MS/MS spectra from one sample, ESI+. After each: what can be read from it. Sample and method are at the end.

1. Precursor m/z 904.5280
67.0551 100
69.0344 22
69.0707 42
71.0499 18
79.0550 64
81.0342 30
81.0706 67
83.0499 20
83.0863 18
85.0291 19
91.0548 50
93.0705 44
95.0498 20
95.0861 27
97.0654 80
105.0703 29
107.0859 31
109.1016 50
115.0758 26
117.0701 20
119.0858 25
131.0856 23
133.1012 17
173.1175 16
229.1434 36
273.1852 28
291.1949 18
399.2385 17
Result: Fragments with one fitting formula: 173.1175 C9H17O3+, 133.1012 C10H13+, 131.0856 C10H11+, 119.0858 C9H11+, 117.0701 C9H9+, 115.0758 C6H11O2+, 109.1016 C8H13+, 107.0859 C8H11+, 105.0703 C8H9+, 97.0654 C6H9O+, 95.0861 C7H11+, 95.0498 C6H7O+, 93.0705 C7H9+, 91.0548 C7H7+, 85.0291 C4H5O2+. Possible markers: 91.0548 (benzyl or tropylium). No formula scored well. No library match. Energy setting: 27.5.

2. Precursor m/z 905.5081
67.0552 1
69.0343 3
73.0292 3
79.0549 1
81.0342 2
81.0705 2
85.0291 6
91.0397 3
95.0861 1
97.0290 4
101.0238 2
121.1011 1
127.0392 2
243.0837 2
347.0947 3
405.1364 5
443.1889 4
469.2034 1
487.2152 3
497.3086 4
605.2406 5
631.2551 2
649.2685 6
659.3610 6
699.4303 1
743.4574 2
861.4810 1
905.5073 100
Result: Losses from the precursor: C6H10O5 to 743.4574. Fragments with one fitting formula: 127.0392 C6H7O3+, 121.1011 C9H13+, 101.0238 C4H5O3+, 97.0290 C5H5O2+, 95.0861 C7H11+, 81.0705 C6H9+. No formula scored well. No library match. Energy setting: 27.5.

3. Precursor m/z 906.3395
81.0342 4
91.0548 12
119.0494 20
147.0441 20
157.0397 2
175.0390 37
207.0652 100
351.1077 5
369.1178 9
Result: Ion formula probably C43H56NO20+. Energy setting: 27.5.
Fragment ions: 81.0342: C5H5O+; 91.0548: C7H7+; 119.0494: C8H7O+; 147.0441: C9H7O2+; 175.0390: C10H7O3+; 207.0652: C11H11O4+; 351.1077: C17H19O8+; 369.1178: C17H21O9+

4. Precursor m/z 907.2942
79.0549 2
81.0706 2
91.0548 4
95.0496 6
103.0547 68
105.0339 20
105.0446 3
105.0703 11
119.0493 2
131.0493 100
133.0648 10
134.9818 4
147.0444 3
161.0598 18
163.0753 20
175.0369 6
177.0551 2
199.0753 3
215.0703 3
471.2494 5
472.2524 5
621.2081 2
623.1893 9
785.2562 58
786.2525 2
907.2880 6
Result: Fragments with one fitting formula: 105.0703 C8H9+, 103.0547 C8H7+, 95.0496 C6H7O+. No formula scored well. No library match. Energy setting: 27.5.

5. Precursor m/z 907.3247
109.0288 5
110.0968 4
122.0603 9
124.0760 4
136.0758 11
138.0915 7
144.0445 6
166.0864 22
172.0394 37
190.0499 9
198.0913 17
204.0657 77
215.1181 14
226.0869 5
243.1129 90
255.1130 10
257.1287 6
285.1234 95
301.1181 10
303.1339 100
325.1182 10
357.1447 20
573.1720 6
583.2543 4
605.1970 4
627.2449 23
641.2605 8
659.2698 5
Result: Fragments with one fitting formula: 138.0915 C8H12NO+, 136.0758 C8H10NO+, 122.0603 C7H8NO+, 109.0288 C6H5O2+. No formula scored well. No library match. Energy setting: 27.5.

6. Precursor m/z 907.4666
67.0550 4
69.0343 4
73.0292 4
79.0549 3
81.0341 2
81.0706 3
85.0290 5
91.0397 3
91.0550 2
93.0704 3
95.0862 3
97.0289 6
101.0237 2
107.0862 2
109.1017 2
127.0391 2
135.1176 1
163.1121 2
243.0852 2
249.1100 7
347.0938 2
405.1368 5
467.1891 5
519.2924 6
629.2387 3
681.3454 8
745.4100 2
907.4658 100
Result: Likely formula C45H72O17 ([M+Na]+, ion C45H72NaO17+). Energy setting: 27.5.
Fragment ions: 67.0550: C5H7+; 69.0343: C4H5O+; 73.0292: C3H5O2+; 79.0549: C6H7+; 81.0341: C5H5O+; 81.0706: C6H9+; 85.0290: C4H5O2+; 91.0397: C3H7O3+; 91.0550: C7H7+; 93.0704: C7H9+; 95.0862: C7H11+; 97.0289: C5H5O2+; 101.0237: C4H5O3+; 107.0862: C8H11+; 109.1017: C8H13+; 127.0391: C6H7O3+; 135.1176: C10H15+; 163.1121: C11H15O+; 249.1100: C12H18NaO4+; 347.0938: C12H20NaO10+; 405.1368: C15H26NaO11+; 467.1891: C21H32NaO10+; 519.2924: C27H44NaO8+; 681.3454: C33H54NaO13+; 907.4658: C45H72NaO17+ precursor

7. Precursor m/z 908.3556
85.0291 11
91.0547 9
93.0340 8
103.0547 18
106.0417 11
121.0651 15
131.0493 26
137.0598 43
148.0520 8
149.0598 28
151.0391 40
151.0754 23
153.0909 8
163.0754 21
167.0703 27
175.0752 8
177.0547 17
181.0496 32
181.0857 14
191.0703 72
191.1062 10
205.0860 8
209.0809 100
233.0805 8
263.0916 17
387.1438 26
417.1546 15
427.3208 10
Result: Fragments with one fitting formula: 121.0651 C8H9O+, 103.0547 C8H7+, 93.0340 C6H5O+, 91.0547 C7H7+. No formula scored well. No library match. Energy setting: 27.5.

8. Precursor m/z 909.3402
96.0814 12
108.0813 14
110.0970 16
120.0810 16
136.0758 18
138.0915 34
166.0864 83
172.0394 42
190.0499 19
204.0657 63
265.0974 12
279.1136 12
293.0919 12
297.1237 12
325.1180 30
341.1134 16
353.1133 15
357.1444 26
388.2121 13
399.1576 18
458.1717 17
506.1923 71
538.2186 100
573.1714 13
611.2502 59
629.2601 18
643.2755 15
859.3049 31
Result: Ion formula probably C44H53N4O17+. Energy setting: 27.5.
Fragment ions: 96.0814: C6H10N+; 108.0813: C7H10N+; 110.0970: C7H12N+; 120.0810: C8H10N+; 136.0758: C8H10NO+; 138.0915: C8H12NO+; 166.0864: C9H12NO2+; 172.0394: C10H6NO2+; 190.0499: C10H8NO3+; 204.0657: C11H10NO3+; 265.0974: C16H13N2O2+; 279.1136: C17H15N2O2+; 293.0919: C17H13N2O3+; 297.1237: C17H17N2O3+; 325.1180: C18H17N2O4+; 341.1134: C18H17N2O5+; 353.1133: C19H17N2O5+; 357.1444: C19H21N2O5+; 388.2121: C22H30NO5+; 399.1576: C24H21N3O3+•; 458.1717: C26H24N3O5+; 506.1923: C27H28N3O7+; 538.2186: C28H32N3O8+; 573.1714: C27H29N2O12+; 859.3049: C43H47N4O15+ loss of CH6O2

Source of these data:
Study organism: Stemona japonica
Mass spectrometer: Q Exactive
Data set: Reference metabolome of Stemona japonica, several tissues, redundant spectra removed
